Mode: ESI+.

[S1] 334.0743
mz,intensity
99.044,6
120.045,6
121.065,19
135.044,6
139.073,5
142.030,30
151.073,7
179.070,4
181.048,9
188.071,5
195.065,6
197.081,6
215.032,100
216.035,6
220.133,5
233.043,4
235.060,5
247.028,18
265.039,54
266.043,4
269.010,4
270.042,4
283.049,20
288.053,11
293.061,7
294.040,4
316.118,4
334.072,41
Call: Fragments with one fitting formula: 121.065 C8H9O+, 99.044 C5H7O2+. Formula: undetermined. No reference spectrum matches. Elutes at 168 s.

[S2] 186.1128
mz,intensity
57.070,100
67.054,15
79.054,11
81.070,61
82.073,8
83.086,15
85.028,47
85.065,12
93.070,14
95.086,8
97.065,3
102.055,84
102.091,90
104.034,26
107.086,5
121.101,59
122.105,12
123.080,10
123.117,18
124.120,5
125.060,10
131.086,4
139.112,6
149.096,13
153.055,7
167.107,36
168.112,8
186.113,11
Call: Ion C9H16NO3+, likely [M+H]+ of C9H15NO3; structure open. (p = 0.81). Elutes at 169 s.
Fragment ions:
- 186.113 = precursor
- 125.060 = C7H9O2+ (C2H7NO lost)
- 123.080 = C8H11O+ (CH5NO2 lost)
- 107.086 = C8H11+ (CH5NO3 lost)
- 104.034 = C3H6NO3+ (C6H10 lost)
- 102.091 = C5H12NO+ (C4H4O2 lost)
- 102.055 = C4H8NO2+ (C5H8O lost)
- 95.086 = C7H11+ (C2H5NO3 lost)
- 93.070 = C7H9+ (C2H7NO3 lost)
- 85.065 = C5H9O+ (C4H7NO2 lost)
- 85.028 = C4H5O2+ (C5H11NO lost)
- 83.086 = C6H11+ (C3H5NO3 lost)
- 81.070 = C6H9+ (C3H7NO3 lost)
- 79.054 = C6H7+ (C3H9NO3 lost)
- 67.054 = C5H7+ (C4H9NO3 lost)
- 57.070 = C4H9+ (C5H7NO3 lost)
Ranked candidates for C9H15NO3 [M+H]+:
- CC(=O)CC(=O)NC(=O)CC(C)C (in silico) (0.07)
- 2-methyl-N-(3-oxobutanoyl)butanamide, CCC(C)C(=O)NC(=O)CC(C)=O (0.06)
- N-(3-oxobutanoyl)pentanamide, CCCCC(=O)NC(=O)CC(C)=O (0.04)
- not listed (0.83)

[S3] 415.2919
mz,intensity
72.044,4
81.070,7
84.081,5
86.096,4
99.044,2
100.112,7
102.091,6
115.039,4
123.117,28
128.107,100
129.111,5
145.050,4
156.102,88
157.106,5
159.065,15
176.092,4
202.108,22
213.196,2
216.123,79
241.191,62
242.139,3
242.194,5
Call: Fragments with one fitting formula: 159.065 C7H11O4+, 156.102 C8H14NO2+, 128.107 C7H14NO+, 123.117 C9H15+, 102.091 C5H12NO+, 100.112 C6H14N+, 84.081 C5H10N+, 81.070 C6H9+. Formula candidates: C20H39N4O5+ (score 0.36, explains 91%). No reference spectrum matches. Elutes at 170 s.

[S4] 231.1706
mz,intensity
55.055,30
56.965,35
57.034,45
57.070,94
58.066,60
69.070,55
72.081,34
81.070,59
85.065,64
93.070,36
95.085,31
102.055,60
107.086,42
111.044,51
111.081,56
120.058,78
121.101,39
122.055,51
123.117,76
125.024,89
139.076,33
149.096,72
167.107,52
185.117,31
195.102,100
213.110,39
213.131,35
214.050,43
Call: Ion C11H23N2O3+, likely [M+NH4]+ of C11H19NO3; structure open. A better scan would help confirm this. (p = 0.82). Elutes at 170 s.
Fragment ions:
- 185.117 = C10H17O3+ (CH6N2 lost)
- 167.107 = C10H15O2+ (CH8N2O lost)
- 149.096 = C10H13O+ (CH10N2O2 lost)
- 139.076 = C8H11O2+ (C3H12N2O lost)
- 125.024 = C6H5O3+ (C5H18N2 lost)
- 123.117 = C9H15+ (C2H8N2O3 lost)
- 121.101 = C9H13+ (C2H10N2O3 lost)
- 120.058 = C8H8O+•
- 111.081 = C7H11O+ (C4H12N2O2 lost)
- 111.044 = C6H7O2+ (C5H16N2O lost)
- 107.086 = C8H11+ (C3H12N2O3 lost)
- 102.055 = C4H8NO2+ (C7H15NO lost)
- 95.085 = C7H11+ (C4H12N2O3 lost)
- 93.070 = C7H9+ (C4H14N2O3 lost)
- 85.065 = C5H9O+ (C6H14N2O2 lost)
- 81.070 = C6H9+ (C5H14N2O3 lost)
- 72.081 = C4H10N+ (C7H13NO3 lost)
- 69.070 = C5H9+ (C6H14N2O3 lost)
- 58.066 = C3H8N+ (C8H15NO3 lost)
- 57.070 = C4H9+ (C7H14N2O3 lost)
- 57.034 = C3H5O+ (C8H18N2O2 lost)
- 55.055 = C4H7+ (C7H16N2O3 lost)

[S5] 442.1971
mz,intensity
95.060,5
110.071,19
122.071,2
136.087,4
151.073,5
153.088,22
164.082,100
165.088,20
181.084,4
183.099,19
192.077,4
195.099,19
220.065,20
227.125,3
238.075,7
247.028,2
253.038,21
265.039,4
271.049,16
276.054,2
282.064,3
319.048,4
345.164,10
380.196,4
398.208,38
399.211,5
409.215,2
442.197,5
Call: Ion C23H28N3O6+, likely [M+H]+ of C23H27N3O6; structure open. A better scan would help confirm this. (p = 0.80). Elutes at 170 s.
Fragment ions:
- 442.197 = precursor
- 398.208 = C22H28N3O4+ (CO2 lost)
- 380.196 = C22H26N3O3+ (CH2O3 lost)
- 192.077 = C9H10N3O2+
- 164.082 = C8H10N3O+
- 136.087 = C7H10N3+
- 110.071 = C5H8N3+
- 95.060 = C5H7N2+

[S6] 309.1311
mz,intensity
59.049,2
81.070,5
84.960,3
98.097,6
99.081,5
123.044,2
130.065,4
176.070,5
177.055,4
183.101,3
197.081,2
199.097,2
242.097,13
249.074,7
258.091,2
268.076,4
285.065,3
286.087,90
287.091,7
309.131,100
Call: Tentative composition C14H22NaO6+. This ion alone may not settle the call. Elutes at 170 s.

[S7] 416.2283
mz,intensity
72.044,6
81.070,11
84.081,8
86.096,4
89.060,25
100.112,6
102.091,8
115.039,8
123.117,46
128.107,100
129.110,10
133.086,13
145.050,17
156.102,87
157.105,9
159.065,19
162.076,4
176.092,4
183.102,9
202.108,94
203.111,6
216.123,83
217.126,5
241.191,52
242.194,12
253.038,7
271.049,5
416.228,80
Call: Ion C20H34NO8+, likely [M+H]+ of C20H33NO8; structure open. A better scan would help confirm this. (p = 0.87). Elutes at 171 s.
Fragment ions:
- 416.228 = precursor
- 216.123 = C10H18NO4+
- 202.108 = C9H16NO4+
- 183.102 = C10H15O3+
- 162.076 = C6H12NO4+
- 159.065 = C7H11O4+
- 156.102 = C8H14NO2+
- 145.050 = C6H9O4+
- 133.086 = C6H13O3+
- 128.107 = C7H14NO+
- 123.117 = C9H15+
- 115.039 = C5H7O3+
- 102.091 = C5H12NO+
- 100.112 = C6H14N+
- 89.060 = C4H9O2+
- 84.081 = C5H10N+
- 81.070 = C6H9+
- 72.044 = C3H6NO+

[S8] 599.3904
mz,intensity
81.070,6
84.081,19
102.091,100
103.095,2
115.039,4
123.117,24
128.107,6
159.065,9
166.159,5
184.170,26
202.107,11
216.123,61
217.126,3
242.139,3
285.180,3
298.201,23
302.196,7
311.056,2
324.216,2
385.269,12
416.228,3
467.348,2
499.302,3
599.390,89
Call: Formula candidates: C31H55N2O9+ (score 0.58, explains 97%). Under C31H55N2O9+: fragments: 385.269 C20H37N2O5+, 302.196 C15H28NO5+, 298.201 C16H28NO4+, 216.123 C10H18NO4+, 202.107 C9H16NO4+, 184.170 C11H22NO+, 166.159 C11H20N+, 159.065 C7H11O4+, 128.107 C7H14NO+, 123.117 C9H15+, 102.091 C5H12NO+, 84.081 C5H10N+, 81.070 C6H9+. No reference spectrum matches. Elutes at 172 s.

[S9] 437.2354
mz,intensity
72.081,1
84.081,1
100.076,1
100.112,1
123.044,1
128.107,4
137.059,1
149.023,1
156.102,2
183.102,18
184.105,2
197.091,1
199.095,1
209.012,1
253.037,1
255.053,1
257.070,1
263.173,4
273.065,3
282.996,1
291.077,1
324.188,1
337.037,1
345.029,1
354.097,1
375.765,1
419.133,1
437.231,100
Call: Fragments with one fitting formula: 156.102 C8H14NO2+, 128.107 C7H14NO+, 123.044 C7H7O2+, 100.076 C5H10NO+, 84.081 C5H10N+. Formula: undetermined. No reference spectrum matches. Elutes at 172 s.

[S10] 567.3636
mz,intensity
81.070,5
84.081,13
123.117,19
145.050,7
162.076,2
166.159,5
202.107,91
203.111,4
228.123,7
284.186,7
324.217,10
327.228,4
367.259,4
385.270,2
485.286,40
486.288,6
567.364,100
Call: Ion C30H51N2O8+, likely [M+H]+ of C30H50N2O8; structure open. (p = 0.89). Elutes at 175 s.
Fragment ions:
- 567.364 = precursor
- 485.286 = C24H41N2O8+ (C6H10 lost)
- 367.259 = C20H35N2O4+
- 327.228 = C17H31N2O4+
- 324.217 = C18H30NO4+
- 284.186 = C15H26NO4+
- 228.123 = C11H18NO4+
- 202.107 = C9H16NO4+
- 166.159 = C11H20N+
- 145.050 = C6H9O4+
- 123.117 = C9H15+
- 84.081 = C5H10N+
- 81.070 = C6H9+

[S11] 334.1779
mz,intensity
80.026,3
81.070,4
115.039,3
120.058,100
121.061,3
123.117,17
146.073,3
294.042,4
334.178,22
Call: Ion C16H29ClNO4+, likely [M+H]+ of C16H28ClNO4; structure open. (p = 0.77). Elutes at 175 s.
Fragment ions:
- 334.178 = precursor
- 123.117 = C9H15+
- 120.058 = C5H11ClN+
- 81.070 = C6H9+
Ranked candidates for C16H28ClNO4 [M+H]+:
- CC1(C)CC(OC(=O)CCCC(=O)O)CC(C)(C)N1CCCl (in silico) (0.14)
- not listed (0.86)

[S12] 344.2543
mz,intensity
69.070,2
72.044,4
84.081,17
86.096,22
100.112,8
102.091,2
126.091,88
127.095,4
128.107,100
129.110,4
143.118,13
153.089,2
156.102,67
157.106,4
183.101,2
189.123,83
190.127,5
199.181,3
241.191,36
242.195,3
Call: Tentative composition C17H34N3O4+. (p = 0.51). Elutes at 175 s.
Fragment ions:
- 241.191 = C13H25N2O2+ (C4H9NO2 lost)
- 189.123 = C8H17N2O3+ (C9H17NO lost)
- 156.102 = C8H14NO2+ (C9H20N2O2 lost)
- 143.118 = C7H15N2O+
- 128.107 = C7H14NO+
- 126.091 = C7H12NO+
- 100.112 = C6H14N+
- 86.096 = C5H12N+
- 84.081 = C5H10N+

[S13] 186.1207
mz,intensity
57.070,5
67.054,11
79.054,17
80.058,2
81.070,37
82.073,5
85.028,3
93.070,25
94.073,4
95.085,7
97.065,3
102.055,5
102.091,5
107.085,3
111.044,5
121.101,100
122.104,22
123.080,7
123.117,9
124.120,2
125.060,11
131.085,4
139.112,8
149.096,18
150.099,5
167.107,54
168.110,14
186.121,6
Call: Ion C10H17O3+, likely [M+H]+ of C10H16O3; structure open. What was isolated is the M+1 isotope of that ion. (p = 0.88). Elutes at 175 s.

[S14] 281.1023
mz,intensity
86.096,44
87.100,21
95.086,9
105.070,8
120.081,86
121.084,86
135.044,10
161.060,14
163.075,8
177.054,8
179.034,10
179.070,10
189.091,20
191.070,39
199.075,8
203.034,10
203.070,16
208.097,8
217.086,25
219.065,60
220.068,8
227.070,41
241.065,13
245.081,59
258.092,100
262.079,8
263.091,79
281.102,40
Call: Neutral losses: H2O to 263.091, 2 H2O to 245.081, 3 H2O to 227.070, CH2O2 + H2O to 217.086. Fragments with one fitting formula: 120.081 C8H10N+, 105.070 C8H9+, 95.086 C7H11+, 86.096 C5H12N+. Possible markers: 120.081 (phenylalanine immonium), 86.096 (leucine or isoleucine immonium). Formula: undetermined. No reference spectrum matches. Elutes at 176 s.

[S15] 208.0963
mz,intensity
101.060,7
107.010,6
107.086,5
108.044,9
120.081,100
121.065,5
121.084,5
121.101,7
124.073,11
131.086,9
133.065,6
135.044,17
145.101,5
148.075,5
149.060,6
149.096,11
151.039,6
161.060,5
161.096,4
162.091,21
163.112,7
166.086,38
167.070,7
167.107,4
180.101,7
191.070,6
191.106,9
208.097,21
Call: [M+H]+ of C11H13NO3; probably N-acetylphenylalanine, CC(=O)NC(Cc1ccccc1)C(=O)O or a near isomer. Class: Carboxylic acids and derivatives. (p = 0.71). Elutes at 176 s.
Fragment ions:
- 208.097 = precursor
- 191.070 = C11H11O3+ (NH3 lost)
- 180.101 = C10H14NO2+ (CO lost)
- 167.070 = C9H11O3+ (C2H3N lost)
- 166.086 = C9H12NO2+ (C2H2O lost)
- 162.091 = C10H12NO+ (CH2O2 lost)
- 161.060 = C10H9O2+ (CH5NO lost)
- 151.039 = C8H7O3+ (C3H7N lost)
- 149.096 = C10H13O+ (CHNO2 lost)
- 149.060 = C9H9O2+ (C2H5NO lost)
- 148.075 = C9H10NO+ (C2H4O2 lost)
- 135.044 = C8H7O2+ (C3H7NO lost)
- 133.065 = C9H9O+ (C2H5NO2 lost)
- 131.086 = C10H11+ (CH3NO3 lost)
- 121.101 = C9H13+ (C2HNO3 lost)
- 121.065 = C8H9O+ (C3H5NO2 lost)
- 120.081 = C8H10N+ (C3H4O3 lost)
- 108.044 = C6H6NO+ (C5H8O2 lost)
- 107.086 = C8H11+ (C3H3NO3 lost)
- 101.060 = C5H9O2+ (C6H5NO lost)
Ranked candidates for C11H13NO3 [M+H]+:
- N-acetylphenylalanine, CC(=O)NC(Cc1ccccc1)C(=O)O (0.40)
- not listed (0.60)

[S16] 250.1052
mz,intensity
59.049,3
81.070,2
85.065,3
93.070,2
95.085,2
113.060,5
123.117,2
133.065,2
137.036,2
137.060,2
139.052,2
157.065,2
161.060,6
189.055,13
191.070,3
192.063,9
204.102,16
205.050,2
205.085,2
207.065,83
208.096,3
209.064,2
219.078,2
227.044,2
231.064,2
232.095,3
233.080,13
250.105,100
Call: Tentative composition C11H17NNaO4+. A better scan would help confirm this. Elutes at 177 s.

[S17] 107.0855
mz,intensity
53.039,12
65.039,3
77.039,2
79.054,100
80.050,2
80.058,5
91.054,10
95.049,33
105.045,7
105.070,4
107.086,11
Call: Tentative composition C8H11+. (p = 0.82). Elutes at 177 s.
Fragment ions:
- 107.086 = precursor
- 91.054 = C7H7+ (CH4 lost)
- 79.054 = C6H7+ (C2H4 lost)
- 53.039 = C4H5+ (C4H6 lost)

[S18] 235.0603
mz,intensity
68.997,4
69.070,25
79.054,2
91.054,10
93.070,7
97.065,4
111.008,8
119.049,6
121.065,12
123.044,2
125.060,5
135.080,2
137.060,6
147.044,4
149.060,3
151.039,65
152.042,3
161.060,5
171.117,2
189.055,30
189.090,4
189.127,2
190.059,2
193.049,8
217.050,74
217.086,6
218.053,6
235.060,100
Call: Ion C12H11O5+, likely [M+H]+ of C12H10O5; structure open. (p = 0.83). Elutes at 178 s.
Fragment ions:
- 235.060 = precursor
- 217.050 = C12H9O4+ (H2O lost)
- 193.049 = C10H9O4+ (C2H2O lost)
- 189.055 = C11H9O3+ (CH2O2 lost)
- 161.060 = C10H9O2+ (C2H2O3 lost)
- 151.039 = C8H7O3+ (C4H4O2 lost)
- 149.060 = C9H9O2+ (C3H2O3 lost)
- 147.044 = C9H7O2+ (C3H4O3 lost)
- 137.060 = C8H9O2+ (C4H2O3 lost)
- 121.065 = C8H9O+ (C4H2O4 lost)
- 119.049 = C8H7O+ (C4H4O4 lost)
- 111.008 = C5H3O3+ (C7H8O2 lost)
- 91.054 = C7H7+ (C5H4O5 lost)
- 68.997 = C3HO2+ (C9H10O3 lost)
Ranked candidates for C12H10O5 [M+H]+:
- 6-(2,4-dihydroxy-6-methylphenyl)-4-hydroxypyran-2-one, Cc1cc(O)cc(O)c1-c1cc(O)cc(=O)o1 (0.37)
- 3-acetyl-4,7-dihydroxy-5-methylchromen-2-one, CC(=O)c1c(O)c2c(C)cc(O)cc2oc1=O (0.12)
- 6-[(3,5-dihydroxyphenyl)methyl]-4-hydroxypyran-2-one, O=c1cc(O)cc(Cc2cc(O)cc(O)c2)o1 (0.03)
- not listed (0.48)

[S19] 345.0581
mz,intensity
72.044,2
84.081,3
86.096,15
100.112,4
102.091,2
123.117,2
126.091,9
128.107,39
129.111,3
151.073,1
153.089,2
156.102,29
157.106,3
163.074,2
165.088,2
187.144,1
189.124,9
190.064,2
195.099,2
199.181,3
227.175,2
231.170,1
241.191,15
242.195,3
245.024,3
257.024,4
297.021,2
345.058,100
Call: Fragments with one fitting formula: 128.107 C7H14NO+, 126.091 C7H12NO+, 100.112 C6H14N+, 86.096 C5H12N+, 84.081 C5H10N+, 72.044 C3H6NO+. Possible markers: 86.096 (leucine or isoleucine immonium). Formula: undetermined. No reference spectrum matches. Elutes at 178 s.

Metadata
MS platform: Q Exactive
Preparation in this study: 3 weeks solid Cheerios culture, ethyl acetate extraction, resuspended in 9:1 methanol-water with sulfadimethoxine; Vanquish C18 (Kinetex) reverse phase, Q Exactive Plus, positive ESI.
Run type: pooled QC
Method: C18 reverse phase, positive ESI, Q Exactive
Study: Chemical and Genetic Fungal Diversity
MassIVE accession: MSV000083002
